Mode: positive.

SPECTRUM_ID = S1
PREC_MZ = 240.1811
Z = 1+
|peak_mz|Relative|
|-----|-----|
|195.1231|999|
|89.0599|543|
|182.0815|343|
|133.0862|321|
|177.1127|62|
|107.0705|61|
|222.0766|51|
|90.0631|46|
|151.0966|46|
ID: Losses from the precursor: C2H7N to 195.1231. [M+NH4]+ of C10H22O5; best candidate, uncertain: 3,6,9,12-Tetraoxatetradecan-1-ol, CCOCCOCCOCCOCCO. Likely class: Organooxygen compounds. Estimated probability 0.70. Retention 1.0 min.
Structure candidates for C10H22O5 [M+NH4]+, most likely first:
3,6,9,12-Tetraoxatetradecan-1-ol, CCOCCOCCOCCOCCO, p=0.70
not listed, p=0.30

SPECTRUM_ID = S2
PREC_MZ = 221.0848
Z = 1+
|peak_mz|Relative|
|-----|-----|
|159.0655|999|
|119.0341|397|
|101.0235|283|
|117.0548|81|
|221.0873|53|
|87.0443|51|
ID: Tentative composition C9H17O4S+. Estimated probability 0.67. Retention 1.0 min.
Structure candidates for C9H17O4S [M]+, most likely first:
COC(=O)CC(=O)OCCC[S+](C)C (in silico), p=0.10
C[S+](C)CCCOC(=O)CCC(=O)O (in silico), p=0.03
not listed, p=0.87

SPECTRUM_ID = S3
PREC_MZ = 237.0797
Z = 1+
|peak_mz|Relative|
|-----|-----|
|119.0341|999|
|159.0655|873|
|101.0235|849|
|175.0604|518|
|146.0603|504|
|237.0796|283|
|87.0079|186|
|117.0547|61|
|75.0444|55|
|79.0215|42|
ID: Low-mass fragments fit 159.0655 C7H11O4+, 119.0341 C4H7O4+, 117.0547 C5H9O3+, 101.0235 C4H5O3+, 87.0079 C3H3O3+. Ranked ion formulas (unconfirmed): C9H17O5S+ 0.81. The first would be C9H16O5S as [M+H]+. Retention 1.0 min.

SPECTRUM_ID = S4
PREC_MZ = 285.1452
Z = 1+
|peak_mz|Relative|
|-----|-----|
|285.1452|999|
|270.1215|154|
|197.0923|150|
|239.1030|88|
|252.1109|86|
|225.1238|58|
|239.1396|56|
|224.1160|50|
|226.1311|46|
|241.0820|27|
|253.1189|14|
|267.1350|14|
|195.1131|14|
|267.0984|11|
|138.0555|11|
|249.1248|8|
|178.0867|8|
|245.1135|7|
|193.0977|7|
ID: Losses from the precursor: CH2O2 to 239.1396, C2H6O to 239.1030, C2H4O2 to 225.1238. [M+H]+ of C13H20N2O5, probably Palythene, CC=CNC1=C(OC)C(=NCC(=O)O)CC(O)(CO)C1. Likely class: Carboxylic acids and derivatives. Estimated probability 0.76. Retention 1.0 min.
Structure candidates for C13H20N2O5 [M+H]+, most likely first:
Palythene, CC=CNC1=C(OC)C(=NCC(=O)O)CC(O)(CO)C1, p=0.76
not listed, p=0.24

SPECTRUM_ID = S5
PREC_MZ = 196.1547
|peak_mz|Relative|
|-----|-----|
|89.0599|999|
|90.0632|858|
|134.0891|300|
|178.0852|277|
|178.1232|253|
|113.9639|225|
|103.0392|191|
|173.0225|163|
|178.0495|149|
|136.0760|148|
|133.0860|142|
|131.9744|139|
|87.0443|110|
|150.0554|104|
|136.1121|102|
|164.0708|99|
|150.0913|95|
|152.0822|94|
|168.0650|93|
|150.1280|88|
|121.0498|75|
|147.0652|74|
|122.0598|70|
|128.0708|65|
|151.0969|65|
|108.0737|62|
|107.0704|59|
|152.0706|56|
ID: Tentative composition C8H22NO4+. Retention 1.1 min.

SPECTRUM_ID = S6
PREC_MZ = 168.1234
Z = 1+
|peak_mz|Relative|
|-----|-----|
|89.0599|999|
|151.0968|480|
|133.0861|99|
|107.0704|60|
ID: Losses from the precursor: NH3 to 151.0968. [M+NH4]+ of C6H14O4, probably Triethylene glycol, OCCOCCOCCO. Likely class: Organooxygen compounds. Estimated probability 0.81. Retention 1.1 min.
Structure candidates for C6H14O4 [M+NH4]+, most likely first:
Triethylene glycol, OCCOCCOCCO, p=0.81
not listed, p=0.19

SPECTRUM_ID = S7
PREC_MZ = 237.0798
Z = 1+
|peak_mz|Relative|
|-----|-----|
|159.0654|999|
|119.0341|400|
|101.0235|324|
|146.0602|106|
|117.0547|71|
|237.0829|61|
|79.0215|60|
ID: Low-mass fragments fit 159.0654 C7H11O4+, 119.0341 C4H7O4+, 117.0547 C5H9O3+, 101.0235 C4H5O3+. Ranked ion formulas (unconfirmed): C9H17O5S+ 0.78. The first would be C9H16O5S as [M+H]+. Retention 1.1 min.

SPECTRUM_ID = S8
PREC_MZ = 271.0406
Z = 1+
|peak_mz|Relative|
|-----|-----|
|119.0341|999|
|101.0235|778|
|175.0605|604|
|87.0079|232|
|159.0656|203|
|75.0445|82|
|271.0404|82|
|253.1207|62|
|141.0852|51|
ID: Low-mass fragments fit 75.0445 C3H7O2+. Ranked ion formulas (unconfirmed): C8H16O6PS+ 0.15. Retention 1.1 min.

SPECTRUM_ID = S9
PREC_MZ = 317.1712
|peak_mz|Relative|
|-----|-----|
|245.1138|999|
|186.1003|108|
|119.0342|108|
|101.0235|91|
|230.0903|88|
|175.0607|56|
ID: Ion C14H25N2O6+, likely [M+H]+ of C14H24N2O6; structure open. Likely class: Carboxylic acids and derivatives. Estimated probability 0.72. Retention 1.2 min.

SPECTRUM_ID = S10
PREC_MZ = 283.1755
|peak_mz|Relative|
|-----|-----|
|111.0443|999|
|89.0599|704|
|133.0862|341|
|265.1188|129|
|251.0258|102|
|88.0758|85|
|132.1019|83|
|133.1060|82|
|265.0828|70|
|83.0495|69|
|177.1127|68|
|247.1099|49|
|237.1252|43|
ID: [M+H]+ of C12H26O7, probably Hexaethylene glycol, OCCOCCOCCOCCOCCOCCO. Likely class: Organooxygen compounds. Estimated probability 0.77. Retention 1.2 min.
Structure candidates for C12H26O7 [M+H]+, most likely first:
Hexaethylene glycol, OCCOCCOCCOCCOCCOCCO, p=0.77
not listed, p=0.23

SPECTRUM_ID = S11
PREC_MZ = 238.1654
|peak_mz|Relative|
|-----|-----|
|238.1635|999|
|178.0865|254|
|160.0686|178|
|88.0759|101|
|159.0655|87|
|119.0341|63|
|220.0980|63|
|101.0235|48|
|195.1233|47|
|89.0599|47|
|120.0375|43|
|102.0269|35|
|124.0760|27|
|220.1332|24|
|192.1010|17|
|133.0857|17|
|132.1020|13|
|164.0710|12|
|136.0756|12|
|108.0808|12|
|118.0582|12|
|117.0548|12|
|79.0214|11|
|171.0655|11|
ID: Low-mass fragments fit 132.1020 C6H14NO2+, 89.0599 C4H9O2+, 88.0759 C4H10NO+. Commonly read as 89.0599 (polyethylene glycol unit), though other structures fit. Retention 1.2 min.

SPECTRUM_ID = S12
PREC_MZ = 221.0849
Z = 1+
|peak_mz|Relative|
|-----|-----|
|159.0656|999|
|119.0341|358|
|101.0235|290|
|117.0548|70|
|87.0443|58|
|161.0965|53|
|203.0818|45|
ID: Tentative composition C9H17O4S+. Estimated probability 0.67. Retention 1.2 min.
Structure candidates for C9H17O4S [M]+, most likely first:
COC(=O)CC(=O)OCCC[S+](C)C (in silico), p=0.10
C[S+](C)CCCOC(=O)CCC(=O)O (in silico), p=0.03
not listed, p=0.87

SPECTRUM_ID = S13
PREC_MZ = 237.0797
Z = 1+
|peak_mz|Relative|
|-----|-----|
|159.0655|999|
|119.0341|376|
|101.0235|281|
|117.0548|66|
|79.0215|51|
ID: Low-mass fragments fit 159.0655 C7H11O4+, 119.0341 C4H7O4+, 117.0548 C5H9O3+, 101.0235 C4H5O3+. Ranked ion formulas (unconfirmed): C9H17O5S+ 0.87. The first would be C9H16O5S as [M+H]+. Retention 1.2 min.

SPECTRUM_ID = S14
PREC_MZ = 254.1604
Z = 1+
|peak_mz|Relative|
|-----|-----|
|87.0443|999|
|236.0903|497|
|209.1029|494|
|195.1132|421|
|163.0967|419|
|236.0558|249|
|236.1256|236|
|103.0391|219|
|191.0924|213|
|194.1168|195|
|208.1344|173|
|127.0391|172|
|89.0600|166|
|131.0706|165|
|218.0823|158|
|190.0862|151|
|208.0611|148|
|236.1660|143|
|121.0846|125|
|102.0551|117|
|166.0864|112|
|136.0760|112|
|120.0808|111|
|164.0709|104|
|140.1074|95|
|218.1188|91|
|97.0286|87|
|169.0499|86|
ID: Losses from the precursor: C2H7N to 209.1029, C3H9NO2 to 163.0967. Ion C10H24NO6+, likely [M+NH4]+ of C10H20O6; structure open. A better scan would help confirm this. Estimated probability 0.73. Retention 1.3 min.

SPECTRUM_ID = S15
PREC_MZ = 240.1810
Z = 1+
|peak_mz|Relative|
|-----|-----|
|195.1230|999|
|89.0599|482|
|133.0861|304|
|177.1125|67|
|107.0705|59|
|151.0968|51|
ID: Losses from the precursor: C2H7N to 195.1230. [M+NH4]+ of C10H22O5, probably 3,6,9,12-Tetraoxatetradecan-1-ol, CCOCCOCCOCCOCCO. Likely class: Organooxygen compounds. Estimated probability 0.73. Retention 1.3 min.
Structure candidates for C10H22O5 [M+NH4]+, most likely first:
3,6,9,12-Tetraoxatetradecan-1-ol, CCOCCOCCOCCOCCO, p=0.73
not listed, p=0.27

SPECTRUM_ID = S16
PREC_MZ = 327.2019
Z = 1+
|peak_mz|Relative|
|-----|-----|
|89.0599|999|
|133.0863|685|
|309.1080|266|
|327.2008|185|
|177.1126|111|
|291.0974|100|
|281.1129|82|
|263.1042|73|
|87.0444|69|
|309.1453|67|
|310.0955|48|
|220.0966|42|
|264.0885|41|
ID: Best structure, with high confidence: heptaethylene glycol, OCCOCCOCCOCCOCCOCCOCCO (C14H30O8, [M+H]+). Likely class: Organooxygen compounds. A better scan would help confirm this. Estimated probability 0.92. Retention 1.3 min.
Structure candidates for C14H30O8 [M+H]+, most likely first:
heptaethylene glycol, OCCOCCOCCOCCOCCOCCOCCO, p=0.92
not listed, p=0.08

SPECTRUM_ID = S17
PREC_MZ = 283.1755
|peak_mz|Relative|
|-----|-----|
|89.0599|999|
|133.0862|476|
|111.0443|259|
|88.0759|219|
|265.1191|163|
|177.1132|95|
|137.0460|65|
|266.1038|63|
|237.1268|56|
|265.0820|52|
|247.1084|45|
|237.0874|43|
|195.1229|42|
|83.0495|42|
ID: [M+H]+ of C12H26O7; best candidate, uncertain: Hexaethylene glycol, OCCOCCOCCOCCOCCOCCO. Estimated probability 0.56. Retention 1.3 min.
Structure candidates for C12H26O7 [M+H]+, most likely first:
Hexaethylene glycol, OCCOCCOCCOCCOCCOCCO, p=0.56
not listed, p=0.44

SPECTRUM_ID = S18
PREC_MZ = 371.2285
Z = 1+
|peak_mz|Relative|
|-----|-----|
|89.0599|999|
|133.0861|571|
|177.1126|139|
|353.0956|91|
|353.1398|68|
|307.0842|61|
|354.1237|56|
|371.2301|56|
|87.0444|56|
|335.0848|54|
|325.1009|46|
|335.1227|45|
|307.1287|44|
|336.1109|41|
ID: [M+H]+ of C16H34O9, probably Octaethylene glycol, OCCOCCOCCOCCOCCOCCOCCOCCO. Estimated probability 0.72. Retention 1.3 min.
Structure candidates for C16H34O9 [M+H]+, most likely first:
Octaethylene glycol, OCCOCCOCCOCCOCCOCCOCCOCCO, p=0.72
not listed, p=0.28

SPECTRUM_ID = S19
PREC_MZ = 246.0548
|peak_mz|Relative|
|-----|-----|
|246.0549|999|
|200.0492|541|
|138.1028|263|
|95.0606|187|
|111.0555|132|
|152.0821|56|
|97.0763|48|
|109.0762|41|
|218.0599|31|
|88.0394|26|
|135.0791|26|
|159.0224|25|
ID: Losses from the precursor: CH2O2 to 200.0492. Tentative composition C8H12N3O4S+. A better scan would help confirm this. Estimated probability 0.87. Retention 1.3 min.

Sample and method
Source given for the study: environmental samples
Instrument: Q Exactive
Material: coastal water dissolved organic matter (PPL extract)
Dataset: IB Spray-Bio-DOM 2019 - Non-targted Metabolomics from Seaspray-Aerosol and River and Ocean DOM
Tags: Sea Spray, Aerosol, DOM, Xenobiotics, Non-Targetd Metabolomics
